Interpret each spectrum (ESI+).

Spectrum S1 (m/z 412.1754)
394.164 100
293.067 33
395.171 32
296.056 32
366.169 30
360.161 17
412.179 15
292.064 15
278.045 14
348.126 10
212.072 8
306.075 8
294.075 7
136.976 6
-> Precursor loses H2O to 394.164, CH2O2 to 366.169. Tentative formulas, best first: C21H28ClN3NaO2+, score 0.12. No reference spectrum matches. Retention 4.9 min.

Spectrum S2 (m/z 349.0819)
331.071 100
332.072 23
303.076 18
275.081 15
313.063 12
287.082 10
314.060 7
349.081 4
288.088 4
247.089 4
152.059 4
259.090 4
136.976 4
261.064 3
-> Precursor loses H2O to 331.071, CH2O2 to 303.076, C2H2O3 to 275.081. Likely formula C19H12N2O5 ([M+H]+, ion C19H13N2O5+). Confidence 0.83. Retention 3.4 min.

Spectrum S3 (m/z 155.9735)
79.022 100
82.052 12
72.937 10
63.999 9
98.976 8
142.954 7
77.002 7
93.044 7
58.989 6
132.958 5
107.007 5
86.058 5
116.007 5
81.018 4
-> Likely inorganic or metal-containing ion. This scan alone may not settle the call. Confidence 0.73. Retention 1.1 min.

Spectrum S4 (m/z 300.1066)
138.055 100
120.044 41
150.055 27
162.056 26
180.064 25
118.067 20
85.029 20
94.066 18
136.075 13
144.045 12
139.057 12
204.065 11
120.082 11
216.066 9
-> Precursor loses C6H10O5 to 138.055, C6H12O6 to 120.044. [M+H]+ of C13H17NO7; a weak lead is N-(4-carboxyphenyl)hexopyranosylamine, O=C(O)c1ccc(NC2OC(CO)C(O)C(O)C2O)cc1 or something close to it. Class: Benzene and substituted derivatives. Confidence 0.64. Retention 0.6 min.
Structure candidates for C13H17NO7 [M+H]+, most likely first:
  N-(4-carboxyphenyl)hexopyranosylamine, O=C(O)c1ccc(NC2OC(CO)C(O)C(O)C2O)cc1 0.11
  O=C(O)c1cccc(NC2OC(CO)C(O)C(O)C2O)c1 0.05
  something else 0.84

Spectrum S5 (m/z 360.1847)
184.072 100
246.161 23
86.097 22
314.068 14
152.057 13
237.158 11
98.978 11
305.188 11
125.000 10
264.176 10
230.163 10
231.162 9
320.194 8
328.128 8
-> No formula scored well. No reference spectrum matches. Retention 3.1 min.

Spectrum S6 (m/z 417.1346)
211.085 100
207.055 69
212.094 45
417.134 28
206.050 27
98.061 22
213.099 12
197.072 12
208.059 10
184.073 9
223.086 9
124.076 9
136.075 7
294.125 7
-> No formula scored well. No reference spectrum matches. Retention 3.2 min.

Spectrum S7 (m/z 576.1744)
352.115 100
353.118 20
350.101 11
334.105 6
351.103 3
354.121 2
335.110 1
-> No formula scored well. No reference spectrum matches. Retention 4.4 min.

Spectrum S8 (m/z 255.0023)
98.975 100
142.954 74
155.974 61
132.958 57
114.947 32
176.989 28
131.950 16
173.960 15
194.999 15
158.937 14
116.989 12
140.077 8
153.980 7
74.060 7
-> Likely inorganic or metal-containing ion. Confidence 0.80. Retention 0.9 min.

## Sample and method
Mass spectrometer: impact
Study design: Pseudomonas aeruginosa PAO1 was grown statically for 72 h in nine artificial sputum media formulations and LB to compare secondary metabolite production. Each medium had growth wells and cell-free control wells. A follow-up compared SCFM1 with SCFM1 plus porcine gastric mucin.
Run details: run type: medium control; setting: static 24-well plate, 37 C; time: 72 h; medium: SCFM3 artificial sputum medium
Study: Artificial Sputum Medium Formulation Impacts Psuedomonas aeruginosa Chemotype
